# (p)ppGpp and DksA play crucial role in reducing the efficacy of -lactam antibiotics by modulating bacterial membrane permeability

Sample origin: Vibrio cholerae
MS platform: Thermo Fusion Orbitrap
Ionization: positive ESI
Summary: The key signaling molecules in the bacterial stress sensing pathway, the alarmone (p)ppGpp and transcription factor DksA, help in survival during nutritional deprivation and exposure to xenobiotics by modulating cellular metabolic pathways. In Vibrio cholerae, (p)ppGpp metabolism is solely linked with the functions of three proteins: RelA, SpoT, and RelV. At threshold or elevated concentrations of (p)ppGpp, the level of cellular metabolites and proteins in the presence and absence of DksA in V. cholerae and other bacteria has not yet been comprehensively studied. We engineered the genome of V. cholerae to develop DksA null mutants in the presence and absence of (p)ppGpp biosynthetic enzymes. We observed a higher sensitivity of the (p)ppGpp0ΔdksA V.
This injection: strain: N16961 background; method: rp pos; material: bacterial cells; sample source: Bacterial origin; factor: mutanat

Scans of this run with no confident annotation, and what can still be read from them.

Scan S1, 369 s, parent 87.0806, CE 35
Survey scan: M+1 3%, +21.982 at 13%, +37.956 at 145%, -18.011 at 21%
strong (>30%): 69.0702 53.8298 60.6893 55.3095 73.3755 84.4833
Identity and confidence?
Composition C5H11O+; not identified further. This scan alone may not settle the call. Much of the strong signal is not assigned to this ion.

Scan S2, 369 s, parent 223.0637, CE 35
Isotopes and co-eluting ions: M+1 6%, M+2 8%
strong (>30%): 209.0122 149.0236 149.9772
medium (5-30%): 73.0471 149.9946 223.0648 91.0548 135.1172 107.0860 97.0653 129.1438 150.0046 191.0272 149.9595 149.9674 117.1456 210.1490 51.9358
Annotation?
Small ions: 107.0860 C8H11+, 97.0653 C6H9O+, 91.0548 C7H7+.

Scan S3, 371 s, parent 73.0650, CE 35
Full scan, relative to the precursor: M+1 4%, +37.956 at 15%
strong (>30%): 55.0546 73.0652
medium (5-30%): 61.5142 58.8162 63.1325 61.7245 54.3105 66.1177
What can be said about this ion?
Composition C4H9O+; not identified further. This scan alone may not settle the call.

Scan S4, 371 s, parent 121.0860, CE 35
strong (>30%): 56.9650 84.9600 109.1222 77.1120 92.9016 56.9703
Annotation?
Ion C5H13O3+, likely [M+H]+ of C5H12O3; structure open. Much of the strong signal is not assigned to this ion. The spectrum may be mixed.

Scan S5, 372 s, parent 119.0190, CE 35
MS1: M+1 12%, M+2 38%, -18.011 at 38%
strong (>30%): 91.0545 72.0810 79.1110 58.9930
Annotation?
Reads as magnesium adduct ion (MgC2H7O4+). This scan alone may not settle the call. Estimated probability 0.72.

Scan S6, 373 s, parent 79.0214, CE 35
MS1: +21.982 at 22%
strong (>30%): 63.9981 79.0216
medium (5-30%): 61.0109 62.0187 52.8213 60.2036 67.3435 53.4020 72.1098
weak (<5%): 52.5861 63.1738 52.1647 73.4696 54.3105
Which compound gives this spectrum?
C2H6OS, seen as [M+H]+; assigned to Dimethyl sulfoxide, C[S+](C)[O-]. Estimated probability 0.90.
Candidates for C2H6OS [M+H]+, with the chance of each: Dimethyl sulfoxide, C[S+](C)[O-] 0.90 | something else 0.10
Peaks: 79.0216 = C2H7OS+ precursor | 61.0109 = C2H5S+ loss of H2O

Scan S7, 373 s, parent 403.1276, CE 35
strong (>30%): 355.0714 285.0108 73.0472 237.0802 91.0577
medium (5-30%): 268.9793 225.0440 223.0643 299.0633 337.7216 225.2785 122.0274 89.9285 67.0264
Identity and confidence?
Reads as siloxane background ion. Estimated probability 0.95.

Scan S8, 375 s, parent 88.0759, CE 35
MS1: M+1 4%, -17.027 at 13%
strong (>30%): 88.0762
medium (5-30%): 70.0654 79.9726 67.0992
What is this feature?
Ion C4H10NO+, likely [M+H]+ of C4H9NO; structure open. Estimated probability 0.77.
Candidates for C4H9NO [M+H]+, with the chance of each: 2-(1-Aziridinyl)ethanol, OCCN1CC1 0.16 | 2-aminobut-3-en-2-ol, C=CC(C)(N)O 0.05 | (1-methylaziridin-2-yl)methanol, CN1CC1CO 0.05 | something else 0.74
Peaks: 88.0762 = C4H10NO+ precursor | 70.0654 = C4H8N+ loss of H2O

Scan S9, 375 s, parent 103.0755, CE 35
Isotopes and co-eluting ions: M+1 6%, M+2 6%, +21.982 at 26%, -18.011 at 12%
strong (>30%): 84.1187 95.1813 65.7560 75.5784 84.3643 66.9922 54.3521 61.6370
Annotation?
Ion formula probably C5H11O2+. This scan alone may not settle the call. Much of the strong signal is not assigned to this ion.

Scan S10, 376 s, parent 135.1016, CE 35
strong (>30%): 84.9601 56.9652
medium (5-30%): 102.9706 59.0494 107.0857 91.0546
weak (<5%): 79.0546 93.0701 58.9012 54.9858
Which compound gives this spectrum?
Ion formula probably C6H15O3+. Much of the strong signal is not assigned to this ion. The spectrum may be mixed.

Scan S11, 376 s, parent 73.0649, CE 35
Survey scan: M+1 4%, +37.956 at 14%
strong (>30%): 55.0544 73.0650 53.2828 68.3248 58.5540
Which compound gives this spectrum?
Composition C4H9O+; not identified further. This scan alone may not settle the call. Estimated probability 0.98.
Candidates for C4H8O [M+H]+, with the chance of each: 2-methylpropanal, CC(C)C=O 0.14 | Butanone, CCC(C)=O 0.08 | Butanal, CCCC=O 0.03 | something else 0.75
Peaks: 73.0650 = C4H9O+ precursor | 55.0544 = C4H7+ loss of H2O

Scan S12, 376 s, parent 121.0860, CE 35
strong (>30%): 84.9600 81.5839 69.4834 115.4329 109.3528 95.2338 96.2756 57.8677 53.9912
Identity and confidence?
Ion formula probably C5H13O3+. This scan alone may not settle the call. Much of the strong signal is not assigned to this ion. The spectrum may be mixed.

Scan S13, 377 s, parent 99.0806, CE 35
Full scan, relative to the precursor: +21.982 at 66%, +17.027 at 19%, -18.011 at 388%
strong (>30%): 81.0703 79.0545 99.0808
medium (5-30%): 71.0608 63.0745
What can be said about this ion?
Ion C6H11O+, likely [M+H]+ of C6H10O; structure open. Estimated probability 0.84.
Candidates for C6H10O [M+H]+, with the chance of each: Cyclohexanone, O=C1CCCCC1 0.10 | 5-Hexenal, C=CCCCC=O 0.09 | 5-Hexene-2-one, C=CCCC(C)=O 0.08 | something else 0.73
Peaks: 99.0808 = C6H11O+ precursor | 81.0703 = C6H9+ loss of H2O

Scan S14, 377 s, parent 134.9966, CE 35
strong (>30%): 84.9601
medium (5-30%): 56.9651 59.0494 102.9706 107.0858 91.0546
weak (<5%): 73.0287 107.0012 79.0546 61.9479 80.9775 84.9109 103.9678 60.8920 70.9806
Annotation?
Reads as calcium adduct ion (CaC2H7O4+). Estimated probability 0.78. The spectrum may be mixed.

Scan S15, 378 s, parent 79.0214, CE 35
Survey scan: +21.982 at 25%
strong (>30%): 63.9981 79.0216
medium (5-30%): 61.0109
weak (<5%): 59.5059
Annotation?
C2H6OS, seen as [M+H]+; assigned to Dimethyl sulfoxide, C[S+](C)[O-]. Estimated probability 0.90.
Candidates for C2H6OS [M+H]+, with the chance of each: Dimethyl sulfoxide, C[S+](C)[O-] 0.90 | something else 0.10
Peaks: 79.0216 = C2H7OS+ precursor | 61.0109 = C2H5S+ loss of H2O

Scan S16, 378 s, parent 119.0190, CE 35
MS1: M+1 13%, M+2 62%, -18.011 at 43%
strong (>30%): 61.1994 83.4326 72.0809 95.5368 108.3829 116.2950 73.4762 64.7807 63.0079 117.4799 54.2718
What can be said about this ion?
Reads as magnesium adduct ion (MgC2H7O4+). This scan alone may not settle the call. Estimated probability 0.69.

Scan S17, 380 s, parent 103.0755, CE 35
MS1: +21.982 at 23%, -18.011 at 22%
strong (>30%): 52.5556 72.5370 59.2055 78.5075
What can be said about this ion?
Ion formula probably C5H11O2+. This scan alone may not settle the call. Much of the strong signal is not assigned to this ion.

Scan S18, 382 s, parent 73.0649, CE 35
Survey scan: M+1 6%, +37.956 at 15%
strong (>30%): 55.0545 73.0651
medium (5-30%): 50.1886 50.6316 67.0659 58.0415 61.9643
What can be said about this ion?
Ion formula probably C4H9O+. Estimated probability 0.77.
Candidates for C4H8O [M+H]+, with the chance of each: 2-methylpropanal, CC(C)C=O 0.14 | Butanone, CCC(C)=O 0.07 | Butanal, CCCC=O 0.04 | something else 0.75
Peaks: 73.0651 = C4H9O+ precursor | 55.0545 = C4H7+ loss of H2O

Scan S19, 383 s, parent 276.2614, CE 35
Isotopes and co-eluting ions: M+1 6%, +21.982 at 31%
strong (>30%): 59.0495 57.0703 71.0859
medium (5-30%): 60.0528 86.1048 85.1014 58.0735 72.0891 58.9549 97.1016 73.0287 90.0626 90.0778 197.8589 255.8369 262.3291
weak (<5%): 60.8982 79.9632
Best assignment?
Ion C16H35O3+, likely [M+H]+ of C16H34O3; structure open. The selected precursor is its M+1 isotope peak. Estimated probability 0.92.

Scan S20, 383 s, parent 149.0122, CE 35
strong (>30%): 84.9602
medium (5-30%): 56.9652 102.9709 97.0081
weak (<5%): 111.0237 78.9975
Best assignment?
Reads as calcium adduct ion (CaC3H9O4+). Estimated probability 0.96. The spectrum may be mixed.

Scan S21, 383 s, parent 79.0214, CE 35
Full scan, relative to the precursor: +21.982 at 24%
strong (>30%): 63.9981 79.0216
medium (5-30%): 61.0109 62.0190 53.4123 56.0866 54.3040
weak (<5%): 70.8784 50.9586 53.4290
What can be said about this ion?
Ion C2H7OS+, likely [M+H]+ of C2H6OS; structure open. This scan alone may not settle the call. Estimated probability 0.71.
Candidates for C2H6OS [M+H]+, with the chance of each: Dimethyl sulfoxide, C[S+](C)[O-] 0.34 | 2-Mercaptoethanol, OCCS 0.09 | 1-sulfanylethanol, CC(O)S 0.03 | something else 0.54
Peaks: 79.0216 = C2H7OS+ precursor | 61.0109 = C2H5S+ loss of H2O

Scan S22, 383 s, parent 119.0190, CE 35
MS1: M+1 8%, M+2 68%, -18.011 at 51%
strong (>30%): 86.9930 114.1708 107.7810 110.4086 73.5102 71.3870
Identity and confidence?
Reads as magnesium adduct ion (MgC2H7O4+). This scan alone may not settle the call. Estimated probability 0.73.

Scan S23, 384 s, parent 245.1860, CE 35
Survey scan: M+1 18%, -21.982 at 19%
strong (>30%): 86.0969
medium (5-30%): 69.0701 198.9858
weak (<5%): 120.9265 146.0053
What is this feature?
Ion C12H25N2O3+, likely [M+H]+ of C12H24N2O3; structure open. Likely class: Carboxylic acids and derivatives. Estimated probability 0.72.
Candidates for C12H24N2O3 [M+H]+, with the chance of each: H-Leu-Ile-OH, CCC(C)C(NC(=O)C(N)CC(C)C)C(=O)O 0.25 | Leucylleucine, CC(C)CC(N)C(=O)NC(CC(C)C)C(=O)O 0.12 | H-Ile-Leu-OH, CCC(C)C(N)C(=O)NC(CC(C)C)C(=O)O 0.03 | something else 0.60
Peaks: 86.0969 = C5H12N+ | 69.0701 = C5H9+

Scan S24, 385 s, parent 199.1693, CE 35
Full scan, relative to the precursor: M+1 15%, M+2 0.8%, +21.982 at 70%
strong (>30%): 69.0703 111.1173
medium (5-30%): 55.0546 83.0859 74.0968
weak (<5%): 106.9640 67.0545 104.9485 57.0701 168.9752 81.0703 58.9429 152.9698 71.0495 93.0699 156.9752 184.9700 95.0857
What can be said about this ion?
Ion C12H23O2+, likely [M+H]+ of C12H22O2; structure open. Estimated probability 0.87.
Peaks: 111.1173 = C8H15+ loss of C4H8O2 | 83.0859 = C6H11+ | 69.0703 = C5H9+ | 67.0545 = C5H7+ | 55.0546 = C4H7+

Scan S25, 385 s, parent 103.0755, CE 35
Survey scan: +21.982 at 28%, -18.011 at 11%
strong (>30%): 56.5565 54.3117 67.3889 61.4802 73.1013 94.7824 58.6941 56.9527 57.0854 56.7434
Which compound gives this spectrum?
Ion C5H11O2+, likely [M+H]+ of C5H10O2; structure open. Much of the strong signal is not assigned to this ion.
